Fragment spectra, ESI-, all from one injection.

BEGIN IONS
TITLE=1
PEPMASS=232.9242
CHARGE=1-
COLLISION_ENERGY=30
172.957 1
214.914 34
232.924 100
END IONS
Reads as inorganic or metal-containing ion. (p = 0.80). Retention 22.9 min.

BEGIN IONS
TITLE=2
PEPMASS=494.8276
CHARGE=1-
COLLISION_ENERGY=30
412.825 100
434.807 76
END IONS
Reads as inorganic or metal-containing ion. (p = 0.80). Retention 23.0 min.

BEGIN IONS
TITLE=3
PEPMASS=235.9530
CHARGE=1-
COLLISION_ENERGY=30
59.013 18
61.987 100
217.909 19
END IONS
Formula candidates: C7H4Cl2NO4- (score 0.22, explains 61%). Retention 23.0 min.

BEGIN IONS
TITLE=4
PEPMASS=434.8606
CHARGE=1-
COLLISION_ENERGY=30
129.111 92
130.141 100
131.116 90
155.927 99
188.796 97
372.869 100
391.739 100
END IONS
Reads as inorganic or metal-containing ion. A better scan would help confirm this. (p = 0.78). Retention 23.0 min.

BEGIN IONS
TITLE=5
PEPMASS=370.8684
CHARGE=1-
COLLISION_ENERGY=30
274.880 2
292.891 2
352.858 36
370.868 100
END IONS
Reads as inorganic or metal-containing ion. A better scan would help confirm this. (p = 0.78). Retention 23.0 min.

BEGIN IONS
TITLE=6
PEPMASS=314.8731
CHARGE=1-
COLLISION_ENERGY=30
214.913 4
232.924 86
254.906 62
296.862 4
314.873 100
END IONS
Reads as inorganic or metal-containing ion. (p = 0.80) The spectrum may be mixed. Retention 22.9 min.

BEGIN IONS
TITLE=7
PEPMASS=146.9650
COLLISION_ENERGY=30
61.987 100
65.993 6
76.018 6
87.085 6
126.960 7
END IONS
Reads as inorganic or metal-containing ion. (p = 0.65). Retention 23.0 min.

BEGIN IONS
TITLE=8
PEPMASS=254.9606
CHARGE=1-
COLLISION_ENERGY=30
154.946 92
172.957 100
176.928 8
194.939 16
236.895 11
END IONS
Reads as inorganic or metal-containing ion. (p = 0.80) The spectrum may be mixed. Retention 23.0 min.

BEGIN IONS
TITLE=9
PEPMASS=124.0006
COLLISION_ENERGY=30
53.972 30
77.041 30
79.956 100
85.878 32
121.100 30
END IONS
Reads as inorganic or metal-containing ion. (p = 0.65). Retention 22.9 min.

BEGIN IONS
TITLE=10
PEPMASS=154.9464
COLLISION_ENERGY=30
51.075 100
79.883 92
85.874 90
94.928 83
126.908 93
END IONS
Reads as inorganic or metal-containing ion. (p = 0.65). Retention 23.0 min.

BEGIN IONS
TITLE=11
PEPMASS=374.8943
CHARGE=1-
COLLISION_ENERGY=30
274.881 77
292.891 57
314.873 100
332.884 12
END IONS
Reads as inorganic or metal-containing ion. (p = 0.80). Retention 23.0 min.

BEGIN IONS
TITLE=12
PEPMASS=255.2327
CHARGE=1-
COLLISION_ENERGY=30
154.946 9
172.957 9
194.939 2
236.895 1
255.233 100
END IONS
Best ion formula, uncertain: C16H31O2-. Retention 23.0 min.

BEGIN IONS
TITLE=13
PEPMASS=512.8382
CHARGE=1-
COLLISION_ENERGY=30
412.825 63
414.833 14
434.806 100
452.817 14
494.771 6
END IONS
Reads as inorganic or metal-containing ion. (p = 0.80). Retention 22.9 min.

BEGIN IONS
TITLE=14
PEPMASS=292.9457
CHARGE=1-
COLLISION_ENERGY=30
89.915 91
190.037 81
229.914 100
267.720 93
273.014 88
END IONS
Reads as inorganic or metal-containing ion. (p = 0.65) The spectrum may be mixed. Retention 23.0 min.

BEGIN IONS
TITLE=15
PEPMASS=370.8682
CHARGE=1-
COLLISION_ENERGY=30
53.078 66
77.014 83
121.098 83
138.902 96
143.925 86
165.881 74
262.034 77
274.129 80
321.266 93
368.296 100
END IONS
Reads as inorganic or metal-containing ion. A better scan would help confirm this. (p = 0.78). Retention 23.0 min.

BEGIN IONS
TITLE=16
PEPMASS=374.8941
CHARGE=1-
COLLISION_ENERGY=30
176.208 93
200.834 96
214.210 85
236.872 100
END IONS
Reads as inorganic or metal-containing ion. A better scan would help confirm this. (p = 0.78). Retention 23.0 min.

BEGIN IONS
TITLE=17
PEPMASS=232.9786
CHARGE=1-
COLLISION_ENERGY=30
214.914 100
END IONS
Reads as inorganic or metal-containing ion. (p = 0.80) The spectrum may be mixed. Retention 23.0 min.

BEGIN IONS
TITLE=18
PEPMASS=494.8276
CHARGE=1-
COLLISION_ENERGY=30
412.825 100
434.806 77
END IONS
Reads as inorganic or metal-containing ion. (p = 0.80). Retention 22.9 min.

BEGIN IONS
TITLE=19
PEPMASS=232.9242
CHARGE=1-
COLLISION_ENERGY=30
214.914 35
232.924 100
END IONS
Reads as inorganic or metal-containing ion. (p = 0.80). Retention 23.0 min.

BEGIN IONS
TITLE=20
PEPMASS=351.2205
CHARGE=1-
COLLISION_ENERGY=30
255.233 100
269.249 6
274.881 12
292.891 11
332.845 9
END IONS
Formula candidates: C17H35O5S- (score 0.22, explains 44%). Retention 23.0 min.

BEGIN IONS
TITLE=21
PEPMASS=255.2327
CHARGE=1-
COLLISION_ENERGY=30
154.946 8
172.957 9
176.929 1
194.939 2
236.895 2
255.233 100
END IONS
Best ion formula, uncertain: C16H31O2-. Retention 22.9 min.

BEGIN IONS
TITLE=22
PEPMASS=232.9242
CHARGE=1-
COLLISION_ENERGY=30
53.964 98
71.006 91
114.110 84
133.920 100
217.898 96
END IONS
Reads as inorganic or metal-containing ion. (p = 0.65). Retention 23.1 min.

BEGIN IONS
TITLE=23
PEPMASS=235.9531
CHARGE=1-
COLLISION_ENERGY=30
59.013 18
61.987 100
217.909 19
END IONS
Formula candidates: C7H4Cl2NO4- (score 0.16, explains 68%). Retention 22.9 min.

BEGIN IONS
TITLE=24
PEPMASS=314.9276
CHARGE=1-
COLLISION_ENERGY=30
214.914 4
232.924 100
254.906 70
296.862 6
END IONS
Reads as inorganic or metal-containing ion. (p = 0.80). Retention 23.0 min.

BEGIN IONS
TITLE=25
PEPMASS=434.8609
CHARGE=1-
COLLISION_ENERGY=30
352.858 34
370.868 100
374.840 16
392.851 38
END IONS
Reads as inorganic or metal-containing ion. (p = 0.80). Retention 23.0 min.

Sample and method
Organism or sample type: Mus musculus
Acquired on: Thermo Q Exactive HF-X Orbitrap
This injection: genotype: wild type; extract: acetonitrile/methanol/water 4/4/2; treatment: fed (control); method: HILIC negative mode; material: Liver
Dataset: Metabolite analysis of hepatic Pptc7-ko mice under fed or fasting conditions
